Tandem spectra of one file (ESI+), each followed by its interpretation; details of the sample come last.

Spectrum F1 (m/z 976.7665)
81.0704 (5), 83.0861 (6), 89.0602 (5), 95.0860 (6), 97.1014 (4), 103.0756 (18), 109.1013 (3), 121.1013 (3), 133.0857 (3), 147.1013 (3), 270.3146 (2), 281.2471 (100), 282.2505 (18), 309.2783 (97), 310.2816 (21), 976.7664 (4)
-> Fragments with one fitting formula: 95.0860 C7H11+, 83.0861 C6H11+, 81.0704 C6H9+. No formula scored well. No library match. Eluted at 9.8 min.

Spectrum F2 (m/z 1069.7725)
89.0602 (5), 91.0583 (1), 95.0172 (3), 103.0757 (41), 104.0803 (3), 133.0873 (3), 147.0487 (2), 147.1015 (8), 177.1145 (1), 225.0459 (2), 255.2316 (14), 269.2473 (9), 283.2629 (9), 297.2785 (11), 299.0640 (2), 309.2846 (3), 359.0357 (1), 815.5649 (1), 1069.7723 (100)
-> Fragments with one fitting formula: 133.0873 C6H13O3+, 89.0602 C4H9O2+. No formula scored well. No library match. Eluted at 9.8 min.

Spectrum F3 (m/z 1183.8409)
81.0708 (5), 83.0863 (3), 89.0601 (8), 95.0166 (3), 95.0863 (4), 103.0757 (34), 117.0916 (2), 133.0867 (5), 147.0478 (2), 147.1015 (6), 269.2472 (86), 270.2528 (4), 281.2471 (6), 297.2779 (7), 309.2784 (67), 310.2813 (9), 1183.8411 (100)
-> Fragments with one fitting formula: 89.0601 C4H9O2+, 81.0708 C6H9+. No formula scored well. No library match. Eluted at 9.7 min.

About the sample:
Sample origin: Homo sapiens
Instrument: Q Exactive
Study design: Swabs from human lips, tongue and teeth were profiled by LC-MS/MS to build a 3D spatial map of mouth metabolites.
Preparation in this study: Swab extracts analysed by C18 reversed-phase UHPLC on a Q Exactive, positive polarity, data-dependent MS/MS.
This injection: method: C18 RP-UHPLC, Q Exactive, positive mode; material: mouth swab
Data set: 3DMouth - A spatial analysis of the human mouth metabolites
Keywords: Human, Swab, Mouth, Teeth
Accession: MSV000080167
